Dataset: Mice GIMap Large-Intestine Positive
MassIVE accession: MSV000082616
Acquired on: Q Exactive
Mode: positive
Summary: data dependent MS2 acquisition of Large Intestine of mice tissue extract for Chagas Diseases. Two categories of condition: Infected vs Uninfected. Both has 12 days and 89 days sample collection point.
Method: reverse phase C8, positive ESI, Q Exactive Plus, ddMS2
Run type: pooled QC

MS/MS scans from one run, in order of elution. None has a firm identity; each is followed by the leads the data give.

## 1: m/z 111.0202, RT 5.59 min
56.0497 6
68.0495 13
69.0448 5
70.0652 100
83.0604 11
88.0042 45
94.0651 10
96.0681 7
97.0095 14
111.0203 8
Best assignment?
Formula: undetermined. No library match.

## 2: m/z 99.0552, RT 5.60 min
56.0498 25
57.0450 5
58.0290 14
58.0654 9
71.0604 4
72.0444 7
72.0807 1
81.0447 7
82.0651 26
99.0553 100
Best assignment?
The ion is C4H7N2O+. Estimated probability 1.00.
Fragment ions: 56.0498 C3H6N+; 57.0450 C2H5N2+; 58.0290 C2H4NO+; 71.0604 C3H7N2+; 72.0444 C3H6NO+; 81.0447 C4H5N2+; 99.0553 C4H7N2O+ precursor

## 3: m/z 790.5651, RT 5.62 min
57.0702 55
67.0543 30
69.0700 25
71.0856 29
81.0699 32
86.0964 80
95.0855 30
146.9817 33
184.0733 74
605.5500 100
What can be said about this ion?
Small ions: 95.0855 C7H11+, 86.0964 C5H12N+, 81.0699 C6H9+, 71.0856 C5H11+, 69.0700 C5H9+, 67.0543 C5H7+, 57.0702 C4H9+. Formula: undetermined. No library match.

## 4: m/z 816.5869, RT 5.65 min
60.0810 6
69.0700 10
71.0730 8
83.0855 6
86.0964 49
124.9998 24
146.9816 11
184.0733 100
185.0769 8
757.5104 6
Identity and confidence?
Best ion formula, uncertain: C46H84NNaO7P+. Estimated probability 0.57.
Fragment ions: 60.0810 C3H10N+; 69.0700 C5H9+; 83.0855 C6H11+; 86.0964 C5H12N+; 146.9816 C2H5NaO4P+

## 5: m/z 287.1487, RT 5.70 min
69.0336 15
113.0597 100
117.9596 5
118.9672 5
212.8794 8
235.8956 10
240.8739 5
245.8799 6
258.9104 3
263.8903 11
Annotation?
[M+H]+ of C14H22O6; best candidate, uncertain: C=C(C)C(=O)OCCOCCOCCOC(=O)C(=C)C. Estimated probability 0.64.
Possible structures for C14H22O6 [M+H]+ (probability): C=C(C)C(=O)OCCOCCOCCOC(=O)C(=C)C 64%; none of these 36%
Fragment ions: 69.0336 C4H5O+; 113.0597 C6H9O2+

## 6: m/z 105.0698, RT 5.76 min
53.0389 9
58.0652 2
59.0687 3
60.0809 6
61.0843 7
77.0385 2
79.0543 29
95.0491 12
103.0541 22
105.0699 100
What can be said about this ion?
The ion is C8H9+.

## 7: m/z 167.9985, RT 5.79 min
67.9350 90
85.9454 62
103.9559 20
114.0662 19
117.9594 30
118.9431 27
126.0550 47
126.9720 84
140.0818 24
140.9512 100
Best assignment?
Likely inorganic or metal-containing ion. Estimated probability 0.80.

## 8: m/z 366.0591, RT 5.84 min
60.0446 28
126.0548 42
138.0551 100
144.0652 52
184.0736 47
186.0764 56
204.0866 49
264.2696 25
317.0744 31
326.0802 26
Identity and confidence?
Small ions: 144.0652 C6H10NO3+, 138.0551 C7H8NO2+, 126.0548 C6H8NO2+, 60.0446 C2H6NO+. Formula: undetermined. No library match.

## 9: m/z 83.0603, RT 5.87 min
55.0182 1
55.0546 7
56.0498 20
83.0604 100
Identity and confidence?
Likely formula C4H6N2 ([M+H]+, ion C4H7N2+). Estimated probability 0.89.
Possible structures for C4H6N2 [M+H]+ (probability): Fomepizole, Cc1cn[nH]c1 31%; 4-methylimidazole, Cc1cnc[nH]1 6%; N-methylpyrazole, Cn1cccn1 4%; none of these 59%
Fragment ions: 56.0498 C3H6N+; 83.0604 C4H7N2+ precursor

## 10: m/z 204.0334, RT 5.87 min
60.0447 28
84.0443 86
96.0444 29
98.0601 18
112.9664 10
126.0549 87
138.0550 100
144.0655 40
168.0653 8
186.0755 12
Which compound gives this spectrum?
Small ions: 144.0655 C6H10NO3+, 138.0550 C7H8NO2+, 126.0549 C6H8NO2+, 98.0601 C5H8NO+, 96.0444 C5H6NO+, 84.0443 C4H6NO+, 60.0447 C2H6NO+. Possible markers: 84.0443 (glutamate or glutamine fragment). Formula: undetermined. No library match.

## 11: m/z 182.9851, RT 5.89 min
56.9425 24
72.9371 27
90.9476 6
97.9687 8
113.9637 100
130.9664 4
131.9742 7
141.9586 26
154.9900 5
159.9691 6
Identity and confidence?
Likely inorganic or metal-containing ion. Estimated probability 0.80.

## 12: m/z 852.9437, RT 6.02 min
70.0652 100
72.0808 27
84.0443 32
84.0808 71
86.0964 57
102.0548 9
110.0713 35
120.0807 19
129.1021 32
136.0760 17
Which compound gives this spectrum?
Small ions: 136.0760 C8H10NO+, 129.1021 C6H13N2O+, 120.0807 C8H10N+, 110.0713 C5H8N3+, 102.0548 C4H8NO2+, 86.0964 C5H12N+, 84.0808 C5H10N+, 84.0443 C4H6NO+, 72.0808 C4H10N+, 70.0652 C4H8N+. Possible markers: 136.0760 (tyrosine immonium), 120.0807 (phenylalanine immonium), 110.0713 (histidine immonium). Formula: undetermined. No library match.

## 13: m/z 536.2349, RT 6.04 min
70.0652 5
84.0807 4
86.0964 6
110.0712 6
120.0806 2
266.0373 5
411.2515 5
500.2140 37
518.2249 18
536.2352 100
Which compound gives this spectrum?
Best ion formula, uncertain: C24H34N5O9+. Estimated probability 0.54.
Fragment ions: 70.0652 C4H8N+; 84.0807 C5H10N+; 86.0964 C5H12N+; 110.0712 C5H8N3+; 120.0806 C8H10N+; 266.0373 C5H8N5O8+; 500.2140 C24H30N5O7+; 518.2249 C24H32N5O8+; 536.2352 C24H34N5O9+ precursor

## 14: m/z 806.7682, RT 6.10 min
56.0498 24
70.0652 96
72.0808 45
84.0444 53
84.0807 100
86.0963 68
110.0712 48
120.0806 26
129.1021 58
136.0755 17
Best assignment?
Small ions: 136.0755 C8H10NO+, 129.1021 C6H13N2O+, 120.0806 C8H10N+, 110.0712 C5H8N3+, 86.0963 C5H12N+, 84.0807 C5H10N+, 84.0444 C4H6NO+, 72.0808 C4H10N+, 70.0652 C4H8N+, 56.0498 C3H6N+. Possible markers: 136.0755 (tyrosine immonium), 120.0806 (phenylalanine immonium), 110.0712 (histidine immonium). Formula: undetermined. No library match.

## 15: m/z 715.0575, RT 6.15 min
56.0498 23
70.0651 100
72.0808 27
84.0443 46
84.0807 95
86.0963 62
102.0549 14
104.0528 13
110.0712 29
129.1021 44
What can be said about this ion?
Small ions: 129.1021 C6H13N2O+, 110.0712 C5H8N3+, 102.0549 C4H8NO2+, 86.0963 C5H12N+, 84.0807 C5H10N+, 84.0443 C4H6NO+, 72.0808 C4H10N+, 70.0651 C4H8N+, 56.0498 C3H6N+. Possible markers: 110.0712 (histidine immonium), 86.0963 (leucine or isoleucine immonium), 84.0807 (lysine or pipecolate immonium). Formula: undetermined. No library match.
